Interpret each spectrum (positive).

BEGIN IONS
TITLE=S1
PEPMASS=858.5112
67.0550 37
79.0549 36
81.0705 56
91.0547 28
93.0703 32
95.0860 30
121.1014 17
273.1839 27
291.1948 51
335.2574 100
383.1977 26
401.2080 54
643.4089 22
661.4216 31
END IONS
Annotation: Fragments with one fitting formula: 121.1014 C9H13+, 95.0860 C7H11+, 93.0703 C7H9+, 91.0547 C7H7+, 81.0705 C6H9+, 79.0549 C6H7+, 67.0550 C5H7+. Collision energy 27.5.

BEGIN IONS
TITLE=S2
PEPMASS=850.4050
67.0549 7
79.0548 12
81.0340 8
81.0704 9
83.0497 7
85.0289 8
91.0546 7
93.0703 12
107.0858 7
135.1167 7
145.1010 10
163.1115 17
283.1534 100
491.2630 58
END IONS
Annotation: C39H64NO19+; most likely C39H60O19 as [M+NH4]+. No structure assigned. Collision energy 27.5.

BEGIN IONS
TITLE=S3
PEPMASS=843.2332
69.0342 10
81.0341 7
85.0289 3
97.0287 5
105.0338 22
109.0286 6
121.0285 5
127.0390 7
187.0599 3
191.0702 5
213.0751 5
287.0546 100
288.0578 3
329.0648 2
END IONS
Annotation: Best ion formula, uncertain: C40H43O20+. Collision energy 27.5.

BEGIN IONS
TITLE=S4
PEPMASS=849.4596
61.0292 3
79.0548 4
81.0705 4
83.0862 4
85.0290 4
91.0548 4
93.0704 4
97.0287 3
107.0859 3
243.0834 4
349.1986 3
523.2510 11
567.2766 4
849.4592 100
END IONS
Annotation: Fragments with one fitting formula: 97.0287 C5H5O2+, 93.0704 C7H9+, 91.0548 C7H7+, 85.0290 C4H5O2+, 83.0862 C6H11+, 81.0705 C6H9+, 79.0548 C6H7+, 61.0292 C2H5O2+. Collision energy 27.5.

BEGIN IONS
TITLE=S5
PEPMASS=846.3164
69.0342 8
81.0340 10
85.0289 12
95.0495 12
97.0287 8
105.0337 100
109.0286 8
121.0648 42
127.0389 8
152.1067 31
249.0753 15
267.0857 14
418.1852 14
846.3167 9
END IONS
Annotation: Fragments with one fitting formula: 127.0389 C6H7O3+, 121.0648 C8H9O+, 109.0286 C6H5O2+, 97.0287 C5H5O2+, 95.0495 C6H7O+, 85.0289 C4H5O2+, 81.0340 C5H5O+, 69.0342 C4H5O+. Collision energy 27.5.

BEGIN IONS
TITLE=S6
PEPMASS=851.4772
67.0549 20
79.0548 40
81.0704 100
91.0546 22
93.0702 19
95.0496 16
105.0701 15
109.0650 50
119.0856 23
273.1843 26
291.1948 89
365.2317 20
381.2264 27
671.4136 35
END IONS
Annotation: Neutral losses: C6H12O6 to 671.4136. C45H71O15+; most likely C45H70O15 as [M+H]+. No structure assigned. Collision energy 27.5.

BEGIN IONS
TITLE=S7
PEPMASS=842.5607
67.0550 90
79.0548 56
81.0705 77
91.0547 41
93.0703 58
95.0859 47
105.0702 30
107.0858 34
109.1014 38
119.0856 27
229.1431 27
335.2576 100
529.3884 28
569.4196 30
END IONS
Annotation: Fragments with one fitting formula: 109.1014 C8H13+, 107.0858 C8H11+, 95.0859 C7H11+, 93.0703 C7H9+, 91.0547 C7H7+, 81.0705 C6H9+, 79.0548 C6H7+, 67.0550 C5H7+. Collision energy 27.5.

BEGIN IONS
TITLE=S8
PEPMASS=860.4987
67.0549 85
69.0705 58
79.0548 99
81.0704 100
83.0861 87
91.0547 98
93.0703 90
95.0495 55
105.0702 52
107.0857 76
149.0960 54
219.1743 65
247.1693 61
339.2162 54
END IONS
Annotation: Fragments with one fitting formula: 107.0857 C8H11+, 93.0703 C7H9+, 91.0547 C7H7+, 83.0861 C6H11+, 81.0704 C6H9+, 79.0548 C6H7+, 69.0705 C5H9+, 67.0549 C5H7+. Collision energy 27.5.

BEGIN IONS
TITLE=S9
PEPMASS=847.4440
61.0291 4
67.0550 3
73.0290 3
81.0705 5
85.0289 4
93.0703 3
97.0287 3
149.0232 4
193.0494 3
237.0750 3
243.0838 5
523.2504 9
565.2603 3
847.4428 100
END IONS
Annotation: Fragments with one fitting formula: 97.0287 C5H5O2+, 93.0703 C7H9+, 85.0289 C4H5O2+, 81.0705 C6H9+, 73.0290 C3H5O2+, 67.0550 C5H7+, 61.0291 C2H5O2+. Collision energy 27.5.

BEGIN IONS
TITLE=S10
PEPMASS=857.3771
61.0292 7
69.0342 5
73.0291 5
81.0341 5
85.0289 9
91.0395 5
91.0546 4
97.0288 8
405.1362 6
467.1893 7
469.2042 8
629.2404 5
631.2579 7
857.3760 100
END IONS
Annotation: Fragments with one fitting formula: 97.0288 C5H5O2+, 91.0546 C7H7+, 91.0395 C3H7O3+, 85.0289 C4H5O2+, 81.0341 C5H5O+, 73.0291 C3H5O2+, 69.0342 C4H5O+, 61.0292 C2H5O2+. Collision energy 27.5.

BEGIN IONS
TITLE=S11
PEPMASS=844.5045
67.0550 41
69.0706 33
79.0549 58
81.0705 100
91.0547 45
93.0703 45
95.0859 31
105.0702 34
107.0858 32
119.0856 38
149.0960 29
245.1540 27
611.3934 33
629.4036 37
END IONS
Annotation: C43H74NO15+; most likely C43H70O15 as [M+NH4]+. No structure assigned. Collision energy 27.5.

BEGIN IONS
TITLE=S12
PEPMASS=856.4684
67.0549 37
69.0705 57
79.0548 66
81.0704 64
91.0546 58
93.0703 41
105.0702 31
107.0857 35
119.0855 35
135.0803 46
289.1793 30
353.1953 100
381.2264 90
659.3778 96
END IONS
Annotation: Best ion formula, uncertain: C43H70NO16+. Collision energy 27.5.

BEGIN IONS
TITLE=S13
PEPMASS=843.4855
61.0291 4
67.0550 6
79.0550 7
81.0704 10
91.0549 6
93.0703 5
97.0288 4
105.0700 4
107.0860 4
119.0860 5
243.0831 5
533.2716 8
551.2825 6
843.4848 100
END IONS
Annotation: Fragments with one fitting formula: 119.0860 C9H11+, 105.0700 C8H9+, 93.0703 C7H9+, 91.0549 C7H7+, 81.0704 C6H9+, 79.0550 C6H7+, 67.0550 C5H7+, 61.0291 C2H5O2+. Collision energy 27.5.

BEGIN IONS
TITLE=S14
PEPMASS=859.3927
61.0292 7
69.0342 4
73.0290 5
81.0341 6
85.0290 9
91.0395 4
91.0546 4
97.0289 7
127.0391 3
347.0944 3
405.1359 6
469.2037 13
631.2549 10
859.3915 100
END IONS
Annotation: Fragments with one fitting formula: 97.0289 C5H5O2+, 91.0546 C7H7+, 91.0395 C3H7O3+, 85.0290 C4H5O2+, 81.0341 C5H5O+, 73.0290 C3H5O2+, 69.0342 C4H5O+, 61.0292 C2H5O2+. Collision energy 27.5.

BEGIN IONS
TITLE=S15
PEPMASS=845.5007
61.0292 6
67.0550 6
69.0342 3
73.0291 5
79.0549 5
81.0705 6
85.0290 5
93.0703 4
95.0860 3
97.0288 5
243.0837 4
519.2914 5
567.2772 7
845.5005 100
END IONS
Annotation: Fragments with one fitting formula: 97.0288 C5H5O2+, 93.0703 C7H9+, 85.0290 C4H5O2+, 81.0705 C6H9+, 79.0549 C6H7+, 73.0291 C3H5O2+, 67.0550 C5H7+, 61.0292 C2H5O2+. Collision energy 27.5.

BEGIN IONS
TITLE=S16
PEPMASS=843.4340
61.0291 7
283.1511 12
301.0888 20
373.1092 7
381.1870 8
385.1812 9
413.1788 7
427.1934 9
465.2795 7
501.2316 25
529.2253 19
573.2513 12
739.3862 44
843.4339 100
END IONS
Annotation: Fragments with one fitting formula: 61.0291 C2H5O2+. Collision energy 27.5.

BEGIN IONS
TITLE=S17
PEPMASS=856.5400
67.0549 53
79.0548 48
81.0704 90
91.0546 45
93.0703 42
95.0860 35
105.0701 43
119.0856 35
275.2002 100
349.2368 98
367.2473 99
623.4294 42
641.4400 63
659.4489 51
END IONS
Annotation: Fragments with one fitting formula: 119.0856 C9H11+, 105.0701 C8H9+, 95.0860 C7H11+, 93.0703 C7H9+, 91.0546 C7H7+, 81.0704 C6H9+, 79.0548 C6H7+, 67.0549 C5H7+. Collision energy 27.5.

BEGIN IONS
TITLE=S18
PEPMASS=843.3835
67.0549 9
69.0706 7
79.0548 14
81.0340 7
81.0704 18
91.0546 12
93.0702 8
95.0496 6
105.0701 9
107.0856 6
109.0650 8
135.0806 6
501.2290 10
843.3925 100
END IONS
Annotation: Fragments with one fitting formula: 109.0650 C7H9O+, 105.0701 C8H9+, 93.0702 C7H9+, 91.0546 C7H7+, 81.0704 C6H9+, 81.0340 C5H5O+, 79.0548 C6H7+, 67.0549 C5H7+. Collision energy 27.5.

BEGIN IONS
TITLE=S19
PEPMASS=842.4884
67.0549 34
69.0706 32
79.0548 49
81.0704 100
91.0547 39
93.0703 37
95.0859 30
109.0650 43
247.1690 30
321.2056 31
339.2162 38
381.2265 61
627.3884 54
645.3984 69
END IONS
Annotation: Best ion formula, uncertain: C43H72NO15+. Collision energy 27.5.

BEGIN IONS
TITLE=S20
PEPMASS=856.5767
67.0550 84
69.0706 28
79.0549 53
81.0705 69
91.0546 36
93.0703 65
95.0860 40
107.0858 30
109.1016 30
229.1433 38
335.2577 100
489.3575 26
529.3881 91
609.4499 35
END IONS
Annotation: Fragments with one fitting formula: 109.1016 C8H13+, 107.0858 C8H11+, 95.0860 C7H11+, 93.0703 C7H9+, 91.0546 C7H7+, 81.0705 C6H9+, 79.0549 C6H7+, 67.0550 C5H7+. Collision energy 27.5.

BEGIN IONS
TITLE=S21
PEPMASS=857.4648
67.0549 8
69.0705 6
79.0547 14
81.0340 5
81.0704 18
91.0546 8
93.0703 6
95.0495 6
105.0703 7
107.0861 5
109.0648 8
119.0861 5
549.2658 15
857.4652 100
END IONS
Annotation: Fragments with one fitting formula: 109.0648 C7H9O+, 105.0703 C8H9+, 93.0703 C7H9+, 91.0546 C7H7+, 81.0704 C6H9+, 79.0547 C6H7+, 69.0705 C5H9+, 67.0549 C5H7+. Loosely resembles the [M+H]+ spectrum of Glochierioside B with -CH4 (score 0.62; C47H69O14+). Collision energy 27.5.

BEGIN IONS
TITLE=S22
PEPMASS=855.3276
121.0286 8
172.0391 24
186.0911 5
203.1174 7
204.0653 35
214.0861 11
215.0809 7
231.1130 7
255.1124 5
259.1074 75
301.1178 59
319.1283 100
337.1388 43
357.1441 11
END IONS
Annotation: Best ion formula, uncertain: C41H51N4O16+. Collision energy 27.5.

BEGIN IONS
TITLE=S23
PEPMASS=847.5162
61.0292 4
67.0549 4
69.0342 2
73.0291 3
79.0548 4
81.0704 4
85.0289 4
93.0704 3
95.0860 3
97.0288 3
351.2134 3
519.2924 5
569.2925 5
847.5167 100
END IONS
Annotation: C45H76NaO13+; most likely C45H76O13 as [M+Na]+. No structure assigned. Collision energy 27.5.

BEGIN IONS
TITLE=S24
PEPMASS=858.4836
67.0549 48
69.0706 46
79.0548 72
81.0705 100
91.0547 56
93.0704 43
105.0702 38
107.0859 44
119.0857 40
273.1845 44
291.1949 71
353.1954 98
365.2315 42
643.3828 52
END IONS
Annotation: Best ion formula, uncertain: C43H72NO16+. Collision energy 27.5.

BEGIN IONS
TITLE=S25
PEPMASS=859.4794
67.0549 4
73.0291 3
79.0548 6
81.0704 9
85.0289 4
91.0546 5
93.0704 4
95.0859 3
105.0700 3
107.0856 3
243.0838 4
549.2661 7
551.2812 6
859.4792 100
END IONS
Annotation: Best ion formula, uncertain: C45H72NaO14+. Collision energy 27.5.

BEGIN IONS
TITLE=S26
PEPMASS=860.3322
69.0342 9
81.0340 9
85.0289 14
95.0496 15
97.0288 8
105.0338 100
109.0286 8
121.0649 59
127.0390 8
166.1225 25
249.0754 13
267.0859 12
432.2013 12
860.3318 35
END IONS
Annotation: Fragments with one fitting formula: 127.0390 C6H7O3+, 121.0649 C8H9O+, 109.0286 C6H5O2+, 97.0288 C5H5O2+, 95.0496 C6H7O+, 85.0289 C4H5O2+, 81.0340 C5H5O+, 69.0342 C4H5O+. Collision energy 27.5.

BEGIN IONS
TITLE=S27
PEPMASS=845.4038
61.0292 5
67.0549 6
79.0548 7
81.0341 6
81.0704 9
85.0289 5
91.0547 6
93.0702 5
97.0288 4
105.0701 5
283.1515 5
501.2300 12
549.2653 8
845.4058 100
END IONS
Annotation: Fragments with one fitting formula: 93.0702 C7H9+, 91.0547 C7H7+, 85.0289 C4H5O2+, 81.0704 C6H9+, 81.0341 C5H5O+, 79.0548 C6H7+, 67.0549 C5H7+, 61.0292 C2H5O2+. Collision energy 27.5.

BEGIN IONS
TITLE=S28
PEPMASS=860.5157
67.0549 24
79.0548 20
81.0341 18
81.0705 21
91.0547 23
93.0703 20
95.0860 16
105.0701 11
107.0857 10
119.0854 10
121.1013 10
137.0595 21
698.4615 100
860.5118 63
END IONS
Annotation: Neutral losses: C6H10O5 to 698.4615. Fragments with one fitting formula: 105.0701 C8H9+, 95.0860 C7H11+, 93.0703 C7H9+, 91.0547 C7H7+, 81.0705 C6H9+, 81.0341 C5H5O+, 79.0548 C6H7+, 67.0549 C5H7+. Collision energy 27.5.

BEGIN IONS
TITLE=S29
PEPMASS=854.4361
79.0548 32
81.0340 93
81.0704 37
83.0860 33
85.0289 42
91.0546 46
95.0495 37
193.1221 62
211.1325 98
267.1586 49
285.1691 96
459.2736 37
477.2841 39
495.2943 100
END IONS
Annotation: Best ion formula, uncertain: C39H68NO19+. Collision energy 27.5.

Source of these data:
Organism listed for the study: Aconitum carmichaelii
Mass spectrometer: Q Exactive
Project: Reference metabolome of Aconitum carmichaelii, several tissues, redundant spectra removed
